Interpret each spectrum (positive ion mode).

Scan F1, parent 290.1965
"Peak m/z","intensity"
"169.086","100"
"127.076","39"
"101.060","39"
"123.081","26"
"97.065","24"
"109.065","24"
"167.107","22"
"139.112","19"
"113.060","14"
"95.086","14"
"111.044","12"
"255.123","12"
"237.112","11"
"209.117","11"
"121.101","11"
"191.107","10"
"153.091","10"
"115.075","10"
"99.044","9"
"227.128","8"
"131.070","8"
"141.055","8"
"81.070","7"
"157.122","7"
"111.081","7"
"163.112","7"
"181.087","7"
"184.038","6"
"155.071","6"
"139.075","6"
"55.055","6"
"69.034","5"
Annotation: Likely formula C14H24O5 ([M+NH4]+, ion C14H28NO5+). RT 2.9 min.
Annotated peaks: 227.128: C12H19O4+ (C2H9NO lost); 209.117: C12H17O3+ (C2H11NO2 lost); 191.107: C12H15O2+ (C2H13NO3 lost); 163.112: C11H15O+ (C3H13NO4 lost); 157.122: C9H17O2+ (C5H11NO3 lost); 155.071: C8H11O3+ (C6H17NO2 lost); 153.091: C9H13O2+ (C5H15NO3 lost); 141.055: C7H9O3+ (C7H19NO2 lost); 139.112: C9H15O+ (C5H13NO4 lost); 139.075: C8H11O2+ (C6H17NO3 lost); 131.070: C6H11O3+ (C8H17NO2 lost); 127.076: C7H11O2+ (C7H17NO3 lost); 121.101: C9H13+ (C5H15NO5 lost); 115.075: C6H11O2+ (C8H17NO3 lost); 113.060: C6H9O2+ (C8H19NO3 lost); 111.081: C7H11O+ (C7H17NO4 lost); 111.044: C6H7O2+ (C8H21NO3 lost); 109.065: C7H9O+ (C7H19NO4 lost); 101.060: C5H9O2+ (C9H19NO3 lost); 99.044: C5H7O2+ (C9H21NO3 lost); 97.065: C6H9O+ (C8H19NO4 lost); 95.086: C7H11+ (C7H17NO5 lost); 81.070: C6H9+; 69.034: C4H5O+; 55.055: C4H7+

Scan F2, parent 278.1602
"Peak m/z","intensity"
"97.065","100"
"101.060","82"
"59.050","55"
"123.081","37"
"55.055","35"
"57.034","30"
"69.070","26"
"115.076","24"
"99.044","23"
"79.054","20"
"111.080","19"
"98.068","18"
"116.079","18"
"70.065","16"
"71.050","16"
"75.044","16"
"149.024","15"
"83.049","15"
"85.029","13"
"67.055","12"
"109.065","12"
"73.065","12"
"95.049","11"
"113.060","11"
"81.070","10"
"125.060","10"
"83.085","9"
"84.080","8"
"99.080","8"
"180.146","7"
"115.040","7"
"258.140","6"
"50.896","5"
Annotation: Likely formula C12H20O6 ([M+NH4]+, ion C12H24NO6+). RT 2.8 min.
Annotated peaks: 149.024: C8H5O3+ (C4H19NO3 lost); 125.060: C7H9O2+ (C5H15NO4 lost); 115.076: C6H11O2+ (C6H13NO4 lost); 115.040: C5H7O3+ (C7H17NO3 lost); 113.060: C6H9O2+ (C6H15NO4 lost); 111.080: C7H11O+ (C5H13NO5 lost); 109.065: C7H9O+ (C5H15NO5 lost); 101.060: C5H9O2+ (C7H15NO4 lost); 99.080: C6H11O+ (C6H13NO5 lost); 99.044: C5H7O2+ (C7H17NO4 lost); 97.065: C6H9O+ (C6H15NO5 lost); 95.049: C6H7O+ (C6H17NO5 lost); 85.029: C4H5O2+ (C8H19NO4 lost); 83.085: C6H11+ (C6H13NO6 lost); 83.049: C5H7O+ (C7H17NO5 lost); 81.070: C6H9+ (C6H15NO6 lost); 79.054: C6H7+ (C6H17NO6 lost); 75.044: C3H7O2+; 73.065: C4H9O+; 71.050: C4H7O+; 69.070: C5H9+; 67.055: C5H7+; 59.050: C3H7O+; 57.034: C3H5O+; 55.055: C4H7+

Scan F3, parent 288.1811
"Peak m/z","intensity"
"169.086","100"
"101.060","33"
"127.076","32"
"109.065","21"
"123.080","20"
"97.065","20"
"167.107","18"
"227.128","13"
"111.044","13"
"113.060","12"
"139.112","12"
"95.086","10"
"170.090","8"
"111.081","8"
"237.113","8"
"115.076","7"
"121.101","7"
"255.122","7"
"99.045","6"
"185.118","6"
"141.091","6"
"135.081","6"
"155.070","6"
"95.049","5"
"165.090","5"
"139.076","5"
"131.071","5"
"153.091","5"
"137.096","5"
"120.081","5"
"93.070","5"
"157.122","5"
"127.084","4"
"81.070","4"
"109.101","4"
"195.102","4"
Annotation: Likely formula C14H22O5 ([M+NH4]+, ion C14H26NO5+). RT 2.8 min.
Annotated peaks: 227.128: C12H19O4+ (C2H7NO lost); 185.118: C10H17O3+ (C4H9NO2 lost); 169.086: C9H13O3+ (C5H13NO2 lost); 167.107: C10H15O2+ (C4H11NO3 lost); 157.122: C9H17O2+ (C5H9NO3 lost); 155.070: C8H11O3+ (C6H15NO2 lost); 153.091: C9H13O2+ (C5H13NO3 lost); 141.091: C8H13O2+ (C6H13NO3 lost); 139.112: C9H15O+ (C5H11NO4 lost); 139.076: C8H11O2+ (C6H15NO3 lost); 137.096: C9H13O+ (C5H13NO4 lost); 135.081: C9H11O+ (C5H15NO4 lost); 131.071: C6H11O3+ (C8H15NO2 lost); 127.076: C7H11O2+ (C7H15NO3 lost); 121.101: C9H13+ (C5H13NO5 lost); 115.076: C6H11O2+ (C8H15NO3 lost); 113.060: C6H9O2+ (C8H17NO3 lost); 111.081: C7H11O+ (C7H15NO4 lost); 111.044: C6H7O2+ (C8H19NO3 lost); 109.065: C7H9O+ (C7H17NO4 lost); 101.060: C5H9O2+ (C9H17NO3 lost); 99.045: C5H7O2+ (C9H19NO3 lost); 97.065: C6H9O+ (C8H17NO4 lost); 95.086: C7H11+ (C7H15NO5 lost); 95.049: C6H7O+ (C8H19NO4 lost); 93.070: C7H9+ (C7H17NO5 lost); 81.070: C6H9+

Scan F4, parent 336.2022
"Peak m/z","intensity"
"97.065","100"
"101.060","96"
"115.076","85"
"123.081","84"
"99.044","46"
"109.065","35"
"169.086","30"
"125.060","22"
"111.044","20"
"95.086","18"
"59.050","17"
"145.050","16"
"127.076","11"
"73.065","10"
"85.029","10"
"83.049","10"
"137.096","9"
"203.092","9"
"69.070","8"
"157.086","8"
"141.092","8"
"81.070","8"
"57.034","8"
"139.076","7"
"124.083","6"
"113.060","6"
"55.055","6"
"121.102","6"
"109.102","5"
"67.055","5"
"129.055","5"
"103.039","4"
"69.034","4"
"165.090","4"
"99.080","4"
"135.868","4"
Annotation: Likely formula C15H26O7 ([M+NH4]+, ion C15H30NO7+). RT 2.8 min.
Annotated peaks: 203.092: C9H15O5+ (C6H15NO2 lost); 169.086: C9H13O3+ (C6H17NO4 lost); 157.086: C8H13O3+ (C7H17NO4 lost); 145.050: C6H9O4+ (C9H21NO3 lost); 141.092: C8H13O2+ (C7H17NO5 lost); 139.076: C8H11O2+ (C7H19NO5 lost); 137.096: C9H13O+ (C6H17NO6 lost); 129.055: C6H9O3+; 127.076: C7H11O2+; 125.060: C7H9O2+; 121.102: C9H13+; 115.076: C6H11O2+; 113.060: C6H9O2+; 111.044: C6H7O2+; 109.102: C8H13+; 109.065: C7H9O+; 103.039: C4H7O3+; 101.060: C5H9O2+; 99.044: C5H7O2+; 97.065: C6H9O+; 95.086: C7H11+; 85.029: C4H5O2+; 83.049: C5H7O+; 81.070: C6H9+; 73.065: C4H9O+; 69.070: C5H9+; 69.034: C4H5O+; 67.055: C5H7+; 59.050: C3H7O+; 57.034: C3H5O+; 55.055: C4H7+

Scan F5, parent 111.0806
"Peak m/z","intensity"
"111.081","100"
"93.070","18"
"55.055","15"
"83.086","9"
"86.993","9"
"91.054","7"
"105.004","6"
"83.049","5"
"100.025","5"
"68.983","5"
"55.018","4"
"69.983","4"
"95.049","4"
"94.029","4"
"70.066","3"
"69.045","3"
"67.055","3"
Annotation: Neutral losses: H2O to 93.070, CO to 83.086, C2H4 to 83.049, C4H8 to 55.018. Low-mass fragments fit 95.049 C6H7O+, 93.070 C7H9+, 83.086 C6H11+, 83.049 C5H7O+, 70.066 C4H8N+, 69.045 C3H5N2+, 67.055 C5H7+, 55.055 C4H7+, 55.018 C3H3O+. Often a marker: 70.066 (proline immonium); isomers are possible. RT 2.9 min.

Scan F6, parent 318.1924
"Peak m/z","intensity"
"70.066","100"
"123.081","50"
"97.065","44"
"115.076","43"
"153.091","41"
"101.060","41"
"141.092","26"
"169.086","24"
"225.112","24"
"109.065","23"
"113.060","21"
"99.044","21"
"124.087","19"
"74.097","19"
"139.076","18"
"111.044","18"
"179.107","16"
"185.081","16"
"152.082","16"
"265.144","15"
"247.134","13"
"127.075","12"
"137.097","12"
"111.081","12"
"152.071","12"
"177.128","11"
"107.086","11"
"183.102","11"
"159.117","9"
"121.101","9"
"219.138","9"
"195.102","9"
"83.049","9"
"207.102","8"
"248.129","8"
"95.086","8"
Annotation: Ion formula C15H28NO6+; adduct and structure open. This scan alone may not settle the call. RT 2.9 min.
Annotated peaks: 265.144: C15H21O4+ (2 H2O + NH3 lost); 248.129: C14H18NO3+ (CH10O3 lost); 247.134: C15H19O3+ (H9NO3 lost); 225.112: C12H17O4+ (C3H11NO2 lost); 219.138: C14H19O2+ (CH9NO4 lost); 207.102: C12H15O3+ (C3H13NO3 lost); 185.081: C9H13O4+ (C6H15NO2 lost); 183.102: C10H15O3+ (C5H13NO3 lost); 177.128: C12H17O+ (C3H11NO5 lost); 169.086: C9H13O3+ (C6H15NO3 lost); 159.117: C12H15+ (C3H13NO6 lost); 153.091: C9H13O2+ (C6H15NO4 lost); 152.071: C8H10NO2+ (C7H18O4 lost); 141.092: C8H13O2+ (C7H15NO4 lost); 139.076: C8H11O2+ (C7H17NO4 lost); 137.097: C9H13O+ (C6H15NO5 lost); 127.075: C7H11O2+ (C8H17NO4 lost); 121.101: C9H13+ (C6H15NO6 lost); 115.076: C6H11O2+; 113.060: C6H9O2+; 111.081: C7H11O+; 111.044: C6H7O2+; 109.065: C7H9O+; 107.086: C8H11+; 101.060: C5H9O2+; 99.044: C5H7O2+; 97.065: C6H9O+; 95.086: C7H11+; 83.049: C5H7O+

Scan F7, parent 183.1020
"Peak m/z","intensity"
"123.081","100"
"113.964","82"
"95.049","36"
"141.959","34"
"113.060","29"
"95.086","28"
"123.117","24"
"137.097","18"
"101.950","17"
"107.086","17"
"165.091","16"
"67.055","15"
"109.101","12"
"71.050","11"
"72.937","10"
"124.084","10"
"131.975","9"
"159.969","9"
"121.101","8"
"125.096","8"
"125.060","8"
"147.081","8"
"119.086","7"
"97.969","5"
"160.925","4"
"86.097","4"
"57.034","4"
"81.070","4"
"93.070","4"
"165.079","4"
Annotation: Likely formula C10H14O3 ([M+H]+, ion C10H15O3+). RT 2.9 min.
Annotated peaks: 165.091: C10H13O2+ (H2O lost); 147.081: C10H11O+ (2 H2O lost); 137.097: C9H13O+ (CH2O2 lost); 125.096: C8H13O+ (C2H2O2 lost); 125.060: C7H9O2+ (C3H6O lost); 121.101: C9H13+ (CH2O3 lost); 119.086: C9H11+ (CH2O2 + H2O lost); 113.060: C6H9O2+ (C4H6O lost); 109.101: C8H13+ (C2H2O3 lost); 107.086: C8H11+ (C2H4O3 lost); 95.086: C7H11+ (C3H4O3 lost); 95.049: C6H7O+ (C4H8O2 lost); 71.050: C4H7O+ (C6H8O2 lost); 67.055: C5H7+ (C5H8O3 lost); 57.034: C3H5O+ (C7H10O2 lost)

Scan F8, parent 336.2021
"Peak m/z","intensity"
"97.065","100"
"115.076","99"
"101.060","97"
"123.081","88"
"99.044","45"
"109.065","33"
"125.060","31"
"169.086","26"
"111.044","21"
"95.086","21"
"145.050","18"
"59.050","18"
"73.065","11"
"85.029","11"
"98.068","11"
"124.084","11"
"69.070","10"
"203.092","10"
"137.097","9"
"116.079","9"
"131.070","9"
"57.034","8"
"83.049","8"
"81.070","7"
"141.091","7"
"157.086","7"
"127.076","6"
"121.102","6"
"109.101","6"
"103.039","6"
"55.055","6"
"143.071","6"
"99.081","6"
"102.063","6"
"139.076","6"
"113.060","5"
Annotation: Likely formula C15H26O7 ([M+NH4]+, ion C15H30NO7+). RT 2.8 min.
Annotated peaks: 203.092: C9H15O5+ (C6H15NO2 lost); 169.086: C9H13O3+ (C6H17NO4 lost); 157.086: C8H13O3+ (C7H17NO4 lost); 145.050: C6H9O4+ (C9H21NO3 lost); 143.071: C7H11O3+ (C8H19NO4 lost); 141.091: C8H13O2+ (C7H17NO5 lost); 139.076: C8H11O2+ (C7H19NO5 lost); 137.097: C9H13O+ (C6H17NO6 lost); 131.070: C6H11O3+; 127.076: C7H11O2+; 125.060: C7H9O2+; 121.102: C9H13+; 115.076: C6H11O2+; 113.060: C6H9O2+; 111.044: C6H7O2+; 109.101: C8H13+; 109.065: C7H9O+; 103.039: C4H7O3+; 101.060: C5H9O2+; 99.081: C6H11O+; 99.044: C5H7O2+; 97.065: C6H9O+; 95.086: C7H11+; 85.029: C4H5O2+; 83.049: C5H7O+; 81.070: C6H9+; 73.065: C4H9O+; 69.070: C5H9+; 59.050: C3H7O+; 57.034: C3H5O+; 55.055: C4H7+

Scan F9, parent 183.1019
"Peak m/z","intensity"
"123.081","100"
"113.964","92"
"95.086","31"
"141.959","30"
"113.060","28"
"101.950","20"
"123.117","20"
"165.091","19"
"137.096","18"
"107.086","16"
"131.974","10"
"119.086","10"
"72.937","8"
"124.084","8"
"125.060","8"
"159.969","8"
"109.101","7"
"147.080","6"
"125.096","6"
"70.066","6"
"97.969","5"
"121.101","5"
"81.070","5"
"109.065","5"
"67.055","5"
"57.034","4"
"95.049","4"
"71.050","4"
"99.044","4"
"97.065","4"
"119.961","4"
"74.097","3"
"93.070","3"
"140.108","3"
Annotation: Likely formula C10H14O3 ([M+H]+, ion C10H15O3+). RT 2.8 min.
Annotated peaks: 165.091: C10H13O2+ (H2O lost); 147.080: C10H11O+ (2 H2O lost); 137.096: C9H13O+ (CH2O2 lost); 125.096: C8H13O+ (C2H2O2 lost); 125.060: C7H9O2+ (C3H6O lost); 121.101: C9H13+ (CH2O3 lost); 119.086: C9H11+ (CH2O2 + H2O lost); 113.060: C6H9O2+ (C4H6O lost); 109.101: C8H13+ (C2H2O3 lost); 109.065: C7H9O+ (C3H6O2 lost); 107.086: C8H11+ (C2H4O3 lost); 95.086: C7H11+ (C3H4O3 lost); 95.049: C6H7O+ (C4H8O2 lost); 81.070: C6H9+ (C4H6O3 lost); 71.050: C4H7O+ (C6H8O2 lost); 67.055: C5H7+ (C5H8O3 lost); 57.034: C3H5O+ (C7H10O2 lost)

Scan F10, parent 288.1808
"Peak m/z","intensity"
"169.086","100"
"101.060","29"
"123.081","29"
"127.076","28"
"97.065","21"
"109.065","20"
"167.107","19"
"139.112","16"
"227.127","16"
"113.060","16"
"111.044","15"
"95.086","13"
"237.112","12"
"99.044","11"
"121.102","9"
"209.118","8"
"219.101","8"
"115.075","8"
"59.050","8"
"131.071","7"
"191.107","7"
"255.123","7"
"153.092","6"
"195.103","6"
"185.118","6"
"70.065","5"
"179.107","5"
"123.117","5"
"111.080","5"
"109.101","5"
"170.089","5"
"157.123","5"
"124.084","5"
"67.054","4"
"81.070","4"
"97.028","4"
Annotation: Likely formula C14H22O5 ([M+NH4]+, ion C14H26NO5+). RT 2.8 min.
Annotated peaks: 227.127: C12H19O4+ (C2H7NO lost); 209.118: C12H17O3+ (C2H9NO2 lost); 195.103: C11H15O3+ (C3H11NO2 lost); 191.107: C12H15O2+ (C2H11NO3 lost); 185.118: C10H17O3+ (C4H9NO2 lost); 179.107: C11H15O2+ (C3H11NO3 lost); 169.086: C9H13O3+ (C5H13NO2 lost); 167.107: C10H15O2+ (C4H11NO3 lost); 157.123: C9H17O2+ (C5H9NO3 lost); 153.092: C9H13O2+ (C5H13NO3 lost); 139.112: C9H15O+ (C5H11NO4 lost); 131.071: C6H11O3+ (C8H15NO2 lost); 127.076: C7H11O2+ (C7H15NO3 lost); 123.117: C9H15+ (C5H11NO5 lost); 121.102: C9H13+ (C5H13NO5 lost); 115.075: C6H11O2+ (C8H15NO3 lost); 113.060: C6H9O2+ (C8H17NO3 lost); 111.080: C7H11O+ (C7H15NO4 lost); 111.044: C6H7O2+ (C8H19NO3 lost); 109.101: C8H13+ (C6H13NO5 lost); 109.065: C7H9O+ (C7H17NO4 lost); 101.060: C5H9O2+ (C9H17NO3 lost); 99.044: C5H7O2+ (C9H19NO3 lost); 97.065: C6H9O+ (C8H17NO4 lost); 97.028: C5H5O2+ (C9H21NO3 lost); 95.086: C7H11+ (C7H15NO5 lost); 81.070: C6H9+; 67.054: C5H7+; 59.050: C3H7O+

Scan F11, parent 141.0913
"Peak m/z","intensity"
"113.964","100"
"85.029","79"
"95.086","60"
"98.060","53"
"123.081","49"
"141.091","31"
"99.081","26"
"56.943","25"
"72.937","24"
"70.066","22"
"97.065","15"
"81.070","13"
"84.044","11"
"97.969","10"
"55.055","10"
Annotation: Neutral losses: C2H2O to 99.081, CH2O2 to 95.086, C4H8 to 85.029, C2H4O2 to 81.070. Low-mass fragments fit 99.081 C6H11O+, 98.060 C5H8NO+, 97.065 C6H9O+, 95.086 C7H11+, 85.029 C4H5O2+, 84.044 C4H6NO+, 81.070 C6H9+, 70.066 C4H8N+. Often a marker: 70.066 (proline immonium); isomers are possible. RT 2.9 min.

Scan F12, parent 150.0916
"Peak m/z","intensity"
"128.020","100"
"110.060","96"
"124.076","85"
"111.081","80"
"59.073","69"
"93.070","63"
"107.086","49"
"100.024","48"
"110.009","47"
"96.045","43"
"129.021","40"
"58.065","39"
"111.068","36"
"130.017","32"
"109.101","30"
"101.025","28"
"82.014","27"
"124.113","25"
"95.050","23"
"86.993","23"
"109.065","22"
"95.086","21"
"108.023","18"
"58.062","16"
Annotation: Ion formula C9H12NO+; adduct and structure open. RT 2.9 min.
Annotated peaks: 124.076: C7H10NO+ (C2H2 lost); 111.081: C7H11O+ (C2HN lost); 110.060: C6H8NO+ (C3H4 lost); 109.065: C7H9O+ (C2H3N lost); 107.086: C8H11+ (HNCO lost); 96.045: C5H6NO+ (C4H6 lost); 95.086: C7H11+ (C2HNO lost); 95.050: C6H7O+ (C3H5N lost); 93.070: C7H9+ (C2H3NO lost); 58.065: C3H8N+ (C6H4O lost)

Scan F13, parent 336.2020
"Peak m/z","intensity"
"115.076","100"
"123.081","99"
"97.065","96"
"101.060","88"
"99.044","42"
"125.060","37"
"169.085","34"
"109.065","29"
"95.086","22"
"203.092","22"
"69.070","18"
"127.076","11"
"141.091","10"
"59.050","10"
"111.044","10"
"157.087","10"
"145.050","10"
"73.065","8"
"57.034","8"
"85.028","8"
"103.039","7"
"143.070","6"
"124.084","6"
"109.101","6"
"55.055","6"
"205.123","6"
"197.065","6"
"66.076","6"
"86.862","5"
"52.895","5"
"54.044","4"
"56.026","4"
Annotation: Likely formula C15H26O7 ([M+NH4]+, ion C15H30NO7+). RT 2.9 min.
Annotated peaks: 205.123: C13H17O2+ (C2H13NO5 lost); 203.092: C9H15O5+ (C6H15NO2 lost); 169.085: C9H13O3+ (C6H17NO4 lost); 157.087: C8H13O3+ (C7H17NO4 lost); 145.050: C6H9O4+ (C9H21NO3 lost); 143.070: C7H11O3+ (C8H19NO4 lost); 141.091: C8H13O2+ (C7H17NO5 lost); 127.076: C7H11O2+; 125.060: C7H9O2+; 115.076: C6H11O2+; 111.044: C6H7O2+; 109.101: C8H13+; 109.065: C7H9O+; 103.039: C4H7O3+; 101.060: C5H9O2+; 99.044: C5H7O2+; 97.065: C6H9O+; 95.086: C7H11+; 85.028: C4H5O2+; 73.065: C4H9O+; 69.070: C5H9+; 59.050: C3H7O+; 57.034: C3H5O+; 55.055: C4H7+

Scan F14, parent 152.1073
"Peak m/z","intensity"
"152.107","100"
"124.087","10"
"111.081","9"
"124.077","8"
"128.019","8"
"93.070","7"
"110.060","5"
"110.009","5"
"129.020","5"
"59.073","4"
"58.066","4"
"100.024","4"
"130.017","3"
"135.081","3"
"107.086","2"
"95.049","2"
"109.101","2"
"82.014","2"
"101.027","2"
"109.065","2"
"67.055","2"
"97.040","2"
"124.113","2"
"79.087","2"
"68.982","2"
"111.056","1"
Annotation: Ion formula probably C9H14NO+. RT 2.8 min.
Annotated peaks: 152.107: precursor; 135.081: C9H11O+ (NH3 lost); 124.113: C8H14N+ (CO lost); 124.077: C7H10NO+ (C2H4 lost); 111.081: C7H11O+ (C2H3N lost); 110.060: C6H8NO+ (C3H6 lost); 109.101: C8H13+ (HNCO lost); 109.065: C7H9O+ (C2H5N lost); 107.086: C8H11+ (CH3NO lost); 95.049: C6H7O+ (C3H7N lost); 93.070: C7H9+ (C2H5NO lost); 67.055: C5H7+ (C4H7NO lost); 58.066: C3H8N+ (C6H6O lost)

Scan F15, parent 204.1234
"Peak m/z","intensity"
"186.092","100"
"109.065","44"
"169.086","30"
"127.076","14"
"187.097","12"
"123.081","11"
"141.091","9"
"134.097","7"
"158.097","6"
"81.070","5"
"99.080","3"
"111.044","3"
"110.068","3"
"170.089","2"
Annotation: Likely formula C9H14O4 ([M+NH4]+, ion C9H18NO4+). RT 2.9 min.

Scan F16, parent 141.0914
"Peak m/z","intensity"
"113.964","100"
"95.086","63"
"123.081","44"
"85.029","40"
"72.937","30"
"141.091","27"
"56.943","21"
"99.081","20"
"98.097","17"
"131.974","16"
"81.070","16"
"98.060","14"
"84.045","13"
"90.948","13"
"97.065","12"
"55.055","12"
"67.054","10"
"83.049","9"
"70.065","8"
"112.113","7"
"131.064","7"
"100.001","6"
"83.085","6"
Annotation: Likely formula C8H12O2 ([M+H]+, ion C8H13O2+). RT 2.8 min.

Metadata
Species: Homo sapiens
Instrument: Q Exactive
Treatment: peroxymonosulfate bleaching
Method: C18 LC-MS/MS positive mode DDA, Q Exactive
Material: tooth crown (enamel and dentin)
Dataset: phase 3 300 human teeth samples
MassIVE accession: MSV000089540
